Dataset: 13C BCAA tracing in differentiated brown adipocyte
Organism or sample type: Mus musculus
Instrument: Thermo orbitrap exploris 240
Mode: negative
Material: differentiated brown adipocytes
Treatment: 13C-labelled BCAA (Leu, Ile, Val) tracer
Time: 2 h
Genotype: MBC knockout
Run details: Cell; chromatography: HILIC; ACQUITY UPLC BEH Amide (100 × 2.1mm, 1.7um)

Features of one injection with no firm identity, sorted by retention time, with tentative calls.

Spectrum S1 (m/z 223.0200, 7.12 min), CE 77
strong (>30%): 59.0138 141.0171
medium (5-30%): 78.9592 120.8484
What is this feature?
Likely salt cluster ion: C6H9O6Na2-. Confidence 0.97.

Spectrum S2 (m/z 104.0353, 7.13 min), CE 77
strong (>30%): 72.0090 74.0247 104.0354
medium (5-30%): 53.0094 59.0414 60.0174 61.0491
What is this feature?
Likely SERINE, NC(CO)C(=O)O (C3H7NO3, [M-H]-). Likely class: Carboxylic acids and derivatives. Confidence 0.87.
Peak assignments: 72.0090 C2H2NO2- (loss of CH4O); 74.0247 C2H4NO2- glycinate; 104.0354 C3H6NO3- (precursor)
Possible structures for C3H7NO3 [M-H]- (probability): SERINE, NC(CO)C(=O)O (0.87); something else (0.13)

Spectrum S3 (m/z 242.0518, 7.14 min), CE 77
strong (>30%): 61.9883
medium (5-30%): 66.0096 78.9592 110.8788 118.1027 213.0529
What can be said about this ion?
Precursor loses C6H12O6 to 61.9883. Tentative formulas, best first: C6H12NO9- (score 0.65, explains 39%). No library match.
